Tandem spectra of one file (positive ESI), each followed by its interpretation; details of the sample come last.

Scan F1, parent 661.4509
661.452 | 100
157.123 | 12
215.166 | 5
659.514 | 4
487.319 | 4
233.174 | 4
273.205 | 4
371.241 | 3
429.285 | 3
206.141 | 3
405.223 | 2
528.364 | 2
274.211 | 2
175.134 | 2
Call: By mass alone: 157.123 C9H17O2+. No formula scored well. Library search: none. Elutes at 11.3 min.

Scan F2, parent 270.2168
225.160 | 100 <C12H21N2O2+ (C2H7N lost)>
226.144 | 34
168.103 | 29 <C9H14NO2+>
167.119 | 19 <C9H15N2O+>
207.149 | 17 <C12H19N2O+ (C2H9NO lost)>
169.089 | 16
140.106 | 9 <C8H14NO+>
126.094 | 9
98.055 | 8
148.091 | 7
167.067 | 7
226.110 | 6
224.133 | 6
227.146 | 6
Call: Likely formula C14H27N3O2 ([M+H]+, ion C14H28N3O2+). A better scan would help confirm this. Confidence 0.80. Elutes at 11.5 min.

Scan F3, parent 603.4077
603.409 | 100 <precursor>
157.123 | 14 <C9H17O2+>
601.533 | 4
215.164 | 3 <C12H23O3+>
429.286 | 3
371.243 | 2
115.076 | 2 <C6H11O2+>
177.118 | 2
255.158 | 1 <C14H23O4+>
411.266 | 1
545.371 | 1
158.127 | 1
585.397 | 1 <C30H58NaO9+ (H2O lost)>
273.203 | 1
Call: Likely formula C30H60O10 ([M+Na]+, ion C30H60NaO10+). A better scan would help confirm this. Confidence 0.79. Elutes at 10.8 min.

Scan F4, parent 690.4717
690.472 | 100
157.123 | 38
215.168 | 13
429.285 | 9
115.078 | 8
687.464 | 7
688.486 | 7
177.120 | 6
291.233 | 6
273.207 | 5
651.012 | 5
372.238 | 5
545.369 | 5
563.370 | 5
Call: By mass alone: 157.123 C9H17O2+. Ranked ion formulas (unconfirmed): C36H69NO9P+, score 0.22. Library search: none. Elutes at 11.7 min.

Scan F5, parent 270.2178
225.160 | 100 <C12H21N2O2+ (C2H7N lost)>
226.144 | 67
168.101 | 59 <C9H14NO2+>
207.150 | 44 <C12H19N2O+ (C2H9NO lost)>
167.116 | 27
169.087 | 25
224.129 | 17
138.091 | 14 <C8H12NO+>
126.090 | 14 <C7H12NO+>
270.218 | 12 <precursor>
227.146 | 11
230.136 | 11
208.133 | 9
208.156 | 9
Call: Likely formula C14H27N3O2 ([M+H]+, ion C14H28N3O2+). A better scan would help confirm this. Confidence 0.83. Elutes at 11.0 min.

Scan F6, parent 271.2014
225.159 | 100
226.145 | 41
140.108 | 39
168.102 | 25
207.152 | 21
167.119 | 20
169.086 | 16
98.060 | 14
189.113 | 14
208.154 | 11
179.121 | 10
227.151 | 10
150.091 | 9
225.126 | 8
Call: Neutral losses: C2H7N to 226.145, C2H6O to 225.159. By mass alone: 98.060 C5H8NO+. No formula scored well. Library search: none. Elutes at 10.9 min.

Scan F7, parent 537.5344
282.278 | 100 <C18H36NO+>
281.294 | 17 <C18H37N2+>
283.281 | 17
497.280 | 11
299.303 | 10
499.282 | 6
253.041 | 5
300.306 | 5
498.282 | 5
365.169 | 3
254.248 | 3
363.171 | 2
Call: Tentatively N-[2-(hexadecanoylamino)ethyl]hexadecanamide, CCCCCCCCCCCCCCCC(=O)NCCNC(=O)CCCCCCCCCCCCCCC or a related isomer (C34H68N2O2, [M+H]+). Likely class: Fatty Acyls. A better scan would help confirm this. Confidence 0.67. Elutes at 11.1 min.
Chance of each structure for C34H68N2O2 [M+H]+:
  N-[2-(hexadecanoylamino)ethyl]hexadecanamide, CCCCCCCCCCCCCCCC(=O)NCCNC(=O)CCCCCCCCCCCCCCC (67%)
  other (33%)

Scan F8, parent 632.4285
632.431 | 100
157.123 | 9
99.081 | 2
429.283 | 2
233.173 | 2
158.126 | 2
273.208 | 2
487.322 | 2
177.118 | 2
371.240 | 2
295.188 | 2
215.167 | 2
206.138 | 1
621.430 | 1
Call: By mass alone: 157.123 C9H17O2+, 99.081 C6H11O+. No formula scored well. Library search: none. Elutes at 11.0 min.

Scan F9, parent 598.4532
157.122 | 100 <C9H17O2+>
429.279 | 24
371.240 | 24
175.132 | 21
115.077 | 20
233.175 | 18 <C12H25O4+>
215.165 | 17 <C12H23O3+>
527.355 | 13
353.234 | 13
117.089 | 11
273.210 | 10
295.184 | 9
331.249 | 9
291.226 | 8
Call: Best ion formula, uncertain: C30H64NO10+. Confidence 0.56. Elutes at 10.7 min.

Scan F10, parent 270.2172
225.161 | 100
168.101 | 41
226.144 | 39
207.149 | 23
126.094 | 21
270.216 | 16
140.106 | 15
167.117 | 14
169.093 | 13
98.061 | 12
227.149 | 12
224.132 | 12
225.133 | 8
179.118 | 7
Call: Best ion formula, uncertain: C14H28N3O2+. A better scan would help confirm this. Elutes at 12.0 min.

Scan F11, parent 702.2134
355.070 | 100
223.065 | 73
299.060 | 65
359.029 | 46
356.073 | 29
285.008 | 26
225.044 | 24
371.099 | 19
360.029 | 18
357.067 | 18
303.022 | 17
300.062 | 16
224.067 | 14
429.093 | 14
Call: Reads as siloxane background ion. Confidence 0.95. Elutes at 10.6 min.

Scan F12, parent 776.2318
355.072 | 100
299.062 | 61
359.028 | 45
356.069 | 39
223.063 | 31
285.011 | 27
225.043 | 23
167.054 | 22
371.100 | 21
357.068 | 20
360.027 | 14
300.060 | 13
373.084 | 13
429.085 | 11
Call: Reads as siloxane background ion. Confidence 0.95. Elutes at 11.1 min.

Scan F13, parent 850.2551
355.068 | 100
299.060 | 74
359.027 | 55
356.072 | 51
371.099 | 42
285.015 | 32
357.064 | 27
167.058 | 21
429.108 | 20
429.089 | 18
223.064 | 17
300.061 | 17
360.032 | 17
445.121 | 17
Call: Reads as siloxane background ion. Confidence 0.95. Elutes at 11.6 min.

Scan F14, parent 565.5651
310.311 | 100 <C20H40NO+>
282.278 | 49 <C18H36NO+>
327.337 | 18 <C20H43N2O+>
283.282 | 15
281.296 | 13 <C18H37N2+>
284.291 | 11
311.314 | 11
299.303 | 10
267.271 | 7
563.382 | 7
563.315 | 7
120.078 | 6
299.140 | 6
306.128 | 5
Call: Likely N-[2-(hexadecanoylamino)ethyl]octadecanamide, CCCCCCCCCCCCCCCCCC(=O)NCCNC(=O)CCCCCCCCCCCCCCC or a close isomer (C36H72N2O2, [M+H]+). A better scan would help confirm this. Confidence 0.74. Elutes at 10.8 min.
Chance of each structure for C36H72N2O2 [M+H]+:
  N-[2-(hexadecanoylamino)ethyl]octadecanamide, CCCCCCCCCCCCCCCCCC(=O)NCCNC(=O)CCCCCCCCCCCCCCC (74%)
  other (26%)

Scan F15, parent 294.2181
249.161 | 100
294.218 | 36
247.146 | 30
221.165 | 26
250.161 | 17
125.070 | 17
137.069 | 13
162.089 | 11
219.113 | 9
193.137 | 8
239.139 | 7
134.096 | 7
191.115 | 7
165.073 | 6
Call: Neutral losses: C2H7N to 249.161. By mass alone: 134.096 C9H12N+. No formula scored well. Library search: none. Elutes at 11.8 min.

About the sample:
Sample origin: Staphylococcus aureus
Mass spectrometer: maXis
Study design: Monocultures and cocultures of the skin bacteria Cutibacterium acnes and Staphylococcus aureus were grown anaerobically in BHI medium with XAD16 resin. The study asks how coculture changes the secreted metabolite profile compared with monocultures and medium controls.
Run details: treatment: monoculture; method: C18 reversed phase, maXis Q-TOF, ESI positive; strain: JE2; setting: anaerobic; material: culture XAD16 extract; medium: BHI with XAD16; extract: methanol-water (4:1)
Project: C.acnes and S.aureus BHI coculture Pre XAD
